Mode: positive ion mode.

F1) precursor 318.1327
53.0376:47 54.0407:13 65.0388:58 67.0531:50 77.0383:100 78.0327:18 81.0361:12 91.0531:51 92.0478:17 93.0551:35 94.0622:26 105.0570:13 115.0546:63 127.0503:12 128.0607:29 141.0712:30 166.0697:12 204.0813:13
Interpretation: Tentative composition C17H20NO5+. Elutes at 65 s.
Peaks: 53.0376 C4H5+; 65.0388 C5H5+; 67.0531 C5H7+; 77.0383 C6H5+; 78.0327 C5H4N+; 91.0531 C7H7+; 92.0478 C6H6N+; 93.0551 C3H9O3+; 115.0546 C9H7+; 166.0697 C5H12NO5+; 204.0813 C15H10N+

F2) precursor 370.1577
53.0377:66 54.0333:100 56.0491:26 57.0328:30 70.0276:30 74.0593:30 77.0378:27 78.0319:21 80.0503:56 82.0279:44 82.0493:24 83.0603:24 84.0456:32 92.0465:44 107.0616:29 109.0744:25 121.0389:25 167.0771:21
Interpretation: Mass differences fit C8H13NO5 to 167.0771. Low-mass fragments fit 84.0456 C4H6NO+, 83.0603 C4H7N2+, 80.0503 C5H6N+, 74.0593 C3H8NO+, 70.0276 C3H4NO+, 57.0328 C3H5O+, 56.0491 C3H6N+, 54.0333 C3H4N+. Possible markers: 84.0456 (glutamate or glutamine fragment). Elutes at 47 s.

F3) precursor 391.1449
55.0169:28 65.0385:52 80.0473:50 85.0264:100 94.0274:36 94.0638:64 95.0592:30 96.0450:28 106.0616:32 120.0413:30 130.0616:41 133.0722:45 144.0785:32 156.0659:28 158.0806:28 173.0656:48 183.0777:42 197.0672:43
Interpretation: Low-mass fragments fit 65.0385 C5H5+, 55.0169 C3H3O+. Elutes at 50 s.

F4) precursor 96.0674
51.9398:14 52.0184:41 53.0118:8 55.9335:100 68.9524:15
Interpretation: Low-mass fragments fit 53.0118 C2HN2+, 52.0184 C3H2N+. Elutes at 45 s.

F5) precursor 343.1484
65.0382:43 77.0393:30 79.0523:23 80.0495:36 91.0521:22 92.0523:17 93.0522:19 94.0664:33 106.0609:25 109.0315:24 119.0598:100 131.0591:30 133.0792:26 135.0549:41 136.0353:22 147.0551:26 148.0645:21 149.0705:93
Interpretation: Low-mass fragments fit 94.0664 C6H8N+, 80.0495 C5H6N+. Elutes at 33 s.

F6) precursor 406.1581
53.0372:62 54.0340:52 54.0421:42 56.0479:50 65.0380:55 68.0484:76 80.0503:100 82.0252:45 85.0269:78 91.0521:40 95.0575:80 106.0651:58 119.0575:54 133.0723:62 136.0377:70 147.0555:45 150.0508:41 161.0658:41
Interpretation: Low-mass fragments fit 106.0651 C7H8N+, 80.0503 C5H6N+, 56.0479 C3H6N+, 54.0340 C3H4N+. Elutes at 53 s.

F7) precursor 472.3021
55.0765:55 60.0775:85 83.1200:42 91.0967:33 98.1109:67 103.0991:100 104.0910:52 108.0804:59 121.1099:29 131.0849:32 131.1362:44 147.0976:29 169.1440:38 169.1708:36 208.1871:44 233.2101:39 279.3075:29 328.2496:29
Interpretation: Low-mass fragments fit 169.1708 C10H21N2+, 103.0991 C3H11N4+. Elutes at 118 s.

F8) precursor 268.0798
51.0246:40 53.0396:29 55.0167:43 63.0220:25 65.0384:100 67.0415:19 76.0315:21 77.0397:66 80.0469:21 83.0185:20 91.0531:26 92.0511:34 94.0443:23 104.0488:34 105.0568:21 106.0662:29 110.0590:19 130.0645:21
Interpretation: Low-mass fragments fit 55.0167 C3H3O+, 53.0396 C4H5+. Elutes at 53 s.

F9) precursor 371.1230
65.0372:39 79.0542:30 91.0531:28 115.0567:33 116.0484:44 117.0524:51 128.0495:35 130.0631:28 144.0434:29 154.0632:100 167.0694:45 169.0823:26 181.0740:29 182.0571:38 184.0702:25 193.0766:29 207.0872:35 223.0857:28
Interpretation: Low-mass fragments fit 128.0495 C9H6N+, 79.0542 C6H7+. Elutes at 60 s.

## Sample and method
Organism: Antarctic bacteria
MS platform: Agilent QTOF
Medium: CGA
Dataset: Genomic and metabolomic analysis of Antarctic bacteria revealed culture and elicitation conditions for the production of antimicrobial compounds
